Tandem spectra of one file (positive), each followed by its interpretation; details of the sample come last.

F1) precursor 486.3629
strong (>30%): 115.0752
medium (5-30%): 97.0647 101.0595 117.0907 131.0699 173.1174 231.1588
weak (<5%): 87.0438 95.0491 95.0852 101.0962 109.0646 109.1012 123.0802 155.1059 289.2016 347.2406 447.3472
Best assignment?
By mass alone: 173.1174 C9H17O3+, 131.0699 C6H11O3+, 117.0907 C6H13O2+, 115.0752 C6H11O2+, 101.0595 C5H9O2+, 97.0647 C6H9O+. Elutes at 526 s.

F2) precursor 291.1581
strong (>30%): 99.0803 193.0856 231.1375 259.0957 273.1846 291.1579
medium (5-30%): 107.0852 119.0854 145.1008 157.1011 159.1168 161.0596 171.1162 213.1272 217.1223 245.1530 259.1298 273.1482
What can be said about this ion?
By mass alone: 171.1162 C13H15+, 159.1168 C12H15+, 157.1011 C12H13+, 119.0854 C9H11+, 107.0852 C8H11+, 99.0803 C6H11O+. Elutes at 531 s.

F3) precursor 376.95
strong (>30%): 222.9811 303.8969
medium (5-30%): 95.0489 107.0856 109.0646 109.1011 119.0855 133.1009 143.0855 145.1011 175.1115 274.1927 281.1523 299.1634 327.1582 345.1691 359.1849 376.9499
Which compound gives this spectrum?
By mass alone: 143.0855 C11H11+, 119.0855 C9H11+, 109.1011 C8H13+, 109.0646 C7H9O+, 107.0856 C8H11+, 95.0489 C6H7O+. Elutes at 533 s.

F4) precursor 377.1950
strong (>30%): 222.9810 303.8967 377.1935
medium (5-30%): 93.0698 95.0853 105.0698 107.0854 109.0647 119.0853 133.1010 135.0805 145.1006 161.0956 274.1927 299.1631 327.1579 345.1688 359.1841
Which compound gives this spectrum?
By mass alone: 135.0805 C9H11O+, 119.0853 C9H11+, 109.0647 C7H9O+, 107.0854 C8H11+, 105.0698 C8H9+, 95.0853 C7H11+, 93.0698 C7H9+. Elutes at 533 s.

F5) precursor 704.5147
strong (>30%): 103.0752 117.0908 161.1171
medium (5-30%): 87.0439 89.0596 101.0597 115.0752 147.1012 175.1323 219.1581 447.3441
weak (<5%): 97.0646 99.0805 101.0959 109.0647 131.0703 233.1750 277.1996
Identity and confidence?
By mass alone: 161.1171 C8H17O3+, 147.1012 C7H15O3+, 117.0908 C6H13O2+, 115.0752 C6H11O2+, 103.0752 C5H11O2+, 101.0597 C5H9O2+, 89.0596 C4H9O2+, 87.0439 C4H7O2+. Elutes at 534 s.

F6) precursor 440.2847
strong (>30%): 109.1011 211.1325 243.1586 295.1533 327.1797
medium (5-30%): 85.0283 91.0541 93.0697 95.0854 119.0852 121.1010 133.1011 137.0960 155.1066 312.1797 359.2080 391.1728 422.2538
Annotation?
By mass alone: 155.1066 C9H15O2+, 137.0960 C9H13O+, 121.1010 C9H13+, 119.0852 C9H11+, 109.1011 C8H13+, 95.0854 C7H11+, 93.0697 C7H9+, 91.0541 C7H7+, 85.0283 C4H5O2+. Elutes at 536 s.

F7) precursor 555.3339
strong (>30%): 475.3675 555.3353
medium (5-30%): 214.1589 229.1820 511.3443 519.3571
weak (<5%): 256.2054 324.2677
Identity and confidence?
Unknown. Elutes at 540 s.

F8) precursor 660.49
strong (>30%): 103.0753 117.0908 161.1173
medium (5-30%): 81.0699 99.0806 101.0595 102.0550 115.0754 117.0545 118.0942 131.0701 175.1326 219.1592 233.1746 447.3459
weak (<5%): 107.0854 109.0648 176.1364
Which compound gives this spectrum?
By mass alone: 161.1173 C8H17O3+, 131.0701 C6H11O3+, 117.0908 C6H13O2+, 117.0545 C5H9O3+, 115.0754 C6H11O2+, 103.0753 C5H11O2+, 102.0550 C4H8NO2+, 101.0595 C5H9O2+, 99.0806 C6H11O+, 81.0699 C6H9+. Elutes at 546 s.

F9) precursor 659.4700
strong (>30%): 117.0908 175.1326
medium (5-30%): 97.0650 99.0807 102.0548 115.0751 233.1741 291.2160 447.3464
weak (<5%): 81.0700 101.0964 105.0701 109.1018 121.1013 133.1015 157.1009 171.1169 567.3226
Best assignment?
By mass alone: 117.0908 C6H13O2+, 115.0751 C6H11O2+, 102.0548 C4H8NO2+, 99.0807 C6H11O+, 97.0650 C6H9O+. Elutes at 547 s.

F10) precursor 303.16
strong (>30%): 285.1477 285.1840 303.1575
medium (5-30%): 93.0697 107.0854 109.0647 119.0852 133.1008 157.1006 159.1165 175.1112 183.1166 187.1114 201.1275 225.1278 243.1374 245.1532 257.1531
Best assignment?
Reads as calcium adduct ion (CaC15H28O2Na+). Elutes at 549 s.

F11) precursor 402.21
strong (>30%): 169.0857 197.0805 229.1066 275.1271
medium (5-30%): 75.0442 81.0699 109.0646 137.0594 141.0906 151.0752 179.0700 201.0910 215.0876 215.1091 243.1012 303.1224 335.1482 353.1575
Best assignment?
By mass alone: 151.0752 C9H11O2+, 141.0906 C8H13O2+, 109.0646 C7H9O+, 81.0699 C6H9+, 75.0442 C3H7O2+. Elutes at 550 s.

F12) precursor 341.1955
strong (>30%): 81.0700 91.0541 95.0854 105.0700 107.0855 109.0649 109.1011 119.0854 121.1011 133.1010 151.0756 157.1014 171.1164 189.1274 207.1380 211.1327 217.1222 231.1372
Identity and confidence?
By mass alone: 157.1014 C12H13+, 151.0756 C9H11O2+, 121.1011 C9H13+, 119.0854 C9H11+, 109.1011 C8H13+, 109.0649 C7H9O+, 107.0855 C8H11+, 105.0700 C8H9+, 95.0854 C7H11+, 91.0541 C7H7+, 81.0700 C6H9+. Elutes at 554 s.

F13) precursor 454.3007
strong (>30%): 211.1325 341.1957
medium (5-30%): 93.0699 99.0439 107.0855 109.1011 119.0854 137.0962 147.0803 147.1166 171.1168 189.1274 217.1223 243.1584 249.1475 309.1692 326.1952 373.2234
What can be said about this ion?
By mass alone: 171.1168 C13H15+, 147.1166 C11H15+, 137.0962 C9H13O+, 119.0854 C9H11+, 109.1011 C8H13+, 107.0855 C8H11+, 99.0439 C5H7O2+, 93.0699 C7H9+. Elutes at 555 s.

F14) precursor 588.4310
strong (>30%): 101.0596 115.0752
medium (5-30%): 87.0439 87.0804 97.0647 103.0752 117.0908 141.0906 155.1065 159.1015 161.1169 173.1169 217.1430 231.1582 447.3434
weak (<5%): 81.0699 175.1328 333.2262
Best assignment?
By mass alone: 173.1169 C9H17O3+, 161.1169 C8H17O3+, 159.1015 C8H15O3+, 155.1065 C9H15O2+, 141.0906 C8H13O2+, 117.0908 C6H13O2+, 115.0752 C6H11O2+, 103.0752 C5H11O2+, 101.0596 C5H9O2+, 97.0647 C6H9O+, 87.0804 C5H11O+, 87.0439 C4H7O2+. Elutes at 557 s.

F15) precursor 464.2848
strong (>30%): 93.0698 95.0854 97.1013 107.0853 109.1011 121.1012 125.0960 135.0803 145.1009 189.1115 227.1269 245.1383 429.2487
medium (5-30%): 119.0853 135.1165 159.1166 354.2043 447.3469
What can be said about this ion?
By mass alone: 159.1166 C12H15+, 135.1165 C10H15+, 135.0803 C9H11O+, 125.0960 C8H13O+, 121.1012 C9H13+, 119.0853 C9H11+, 109.1011 C8H13+, 107.0853 C8H11+, 97.1013 C7H13+, 95.0854 C7H11+, 93.0698 C7H9+. Elutes at 559 s.

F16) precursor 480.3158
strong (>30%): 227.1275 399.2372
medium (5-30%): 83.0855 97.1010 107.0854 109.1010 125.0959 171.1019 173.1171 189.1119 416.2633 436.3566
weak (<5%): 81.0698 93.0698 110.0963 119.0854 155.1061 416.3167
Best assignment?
By mass alone: 173.1171 C9H17O3+, 171.1019 C9H15O3+, 125.0959 C8H13O+, 109.1010 C8H13+, 107.0854 C8H11+, 97.1010 C7H13+, 83.0855 C6H11+. Elutes at 562 s.

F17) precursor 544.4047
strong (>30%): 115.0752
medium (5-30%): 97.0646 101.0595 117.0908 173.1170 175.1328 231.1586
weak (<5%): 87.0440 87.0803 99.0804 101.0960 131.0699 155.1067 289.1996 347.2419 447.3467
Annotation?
By mass alone: 173.1170 C9H17O3+, 117.0908 C6H13O2+, 115.0752 C6H11O2+, 101.0595 C5H9O2+, 97.0646 C6H9O+. Elutes at 564 s.

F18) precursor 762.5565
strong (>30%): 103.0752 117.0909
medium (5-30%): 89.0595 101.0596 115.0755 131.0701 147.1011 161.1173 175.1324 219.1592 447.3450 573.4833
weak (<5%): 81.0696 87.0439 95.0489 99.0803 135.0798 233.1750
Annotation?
By mass alone: 161.1173 C8H17O3+, 147.1011 C7H15O3+, 131.0701 C6H11O3+, 117.0909 C6H13O2+, 115.0755 C6H11O2+, 103.0752 C5H11O2+, 101.0596 C5H9O2+, 89.0595 C4H9O2+. Elutes at 564 s.

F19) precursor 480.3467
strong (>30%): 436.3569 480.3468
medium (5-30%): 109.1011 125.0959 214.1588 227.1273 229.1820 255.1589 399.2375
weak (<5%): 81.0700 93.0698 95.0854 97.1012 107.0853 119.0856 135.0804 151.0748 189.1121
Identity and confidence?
By mass alone: 135.0804 C9H11O+, 125.0959 C8H13O+, 119.0856 C9H11+, 109.1011 C8H13+, 107.0853 C8H11+, 97.1012 C7H13+, 95.0854 C7H11+, 93.0698 C7H9+, 81.0700 C6H9+. Elutes at 565 s.

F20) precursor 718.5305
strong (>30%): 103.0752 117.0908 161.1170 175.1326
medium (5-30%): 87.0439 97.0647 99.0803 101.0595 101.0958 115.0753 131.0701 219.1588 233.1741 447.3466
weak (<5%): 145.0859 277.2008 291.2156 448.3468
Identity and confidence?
By mass alone: 161.1170 C8H17O3+, 131.0701 C6H11O3+, 117.0908 C6H13O2+, 115.0753 C6H11O2+, 103.0752 C5H11O2+, 101.0958 C6H13O+, 101.0595 C5H9O2+, 99.0803 C6H11O+, 97.0647 C6H9O+, 87.0439 C4H7O2+. Elutes at 567 s.

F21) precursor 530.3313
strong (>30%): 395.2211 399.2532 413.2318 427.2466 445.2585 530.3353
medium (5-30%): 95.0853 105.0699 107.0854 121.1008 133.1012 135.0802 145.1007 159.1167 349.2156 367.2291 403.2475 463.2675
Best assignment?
By mass alone: 159.1167 C12H15+, 135.0802 C9H11O+, 121.1008 C9H13+, 107.0854 C8H11+, 105.0699 C8H9+, 95.0853 C7H11+. Elutes at 572 s.

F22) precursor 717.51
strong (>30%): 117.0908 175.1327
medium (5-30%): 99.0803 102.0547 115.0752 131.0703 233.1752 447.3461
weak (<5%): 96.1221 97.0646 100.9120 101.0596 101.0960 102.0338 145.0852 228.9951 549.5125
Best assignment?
By mass alone: 131.0703 C6H11O3+, 117.0908 C6H13O2+, 115.0752 C6H11O2+, 102.0547 C4H8NO2+, 99.0803 C6H11O+. Elutes at 572 s.

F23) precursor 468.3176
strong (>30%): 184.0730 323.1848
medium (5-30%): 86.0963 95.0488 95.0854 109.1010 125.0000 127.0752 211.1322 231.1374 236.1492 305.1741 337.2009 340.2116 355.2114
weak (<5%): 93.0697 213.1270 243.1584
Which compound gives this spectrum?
By mass alone: 127.0752 C7H11O2+, 109.1010 C8H13+, 95.0854 C7H11+, 95.0488 C6H7O+, 86.0963 C5H12N+. Elutes at 573 s.

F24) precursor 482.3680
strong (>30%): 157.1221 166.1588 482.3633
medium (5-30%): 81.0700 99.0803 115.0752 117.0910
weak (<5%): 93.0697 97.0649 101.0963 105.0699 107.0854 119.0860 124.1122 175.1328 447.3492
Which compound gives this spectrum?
By mass alone: 166.1588 C11H20N+, 157.1221 C9H17O2+, 117.0910 C6H13O2+, 115.0752 C6H11O2+, 99.0803 C6H11O+, 81.0700 C6H9+. Elutes at 581 s.

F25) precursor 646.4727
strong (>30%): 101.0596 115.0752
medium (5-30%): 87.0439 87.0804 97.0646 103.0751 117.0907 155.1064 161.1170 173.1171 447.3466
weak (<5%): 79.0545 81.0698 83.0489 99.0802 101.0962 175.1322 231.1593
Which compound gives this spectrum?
By mass alone: 173.1171 C9H17O3+, 161.1170 C8H17O3+, 155.1064 C9H15O2+, 117.0907 C6H13O2+, 115.0752 C6H11O2+, 103.0751 C5H11O2+, 101.0596 C5H9O2+, 97.0646 C6H9O+, 87.0804 C5H11O+, 87.0439 C4H7O2+. Elutes at 582 s.
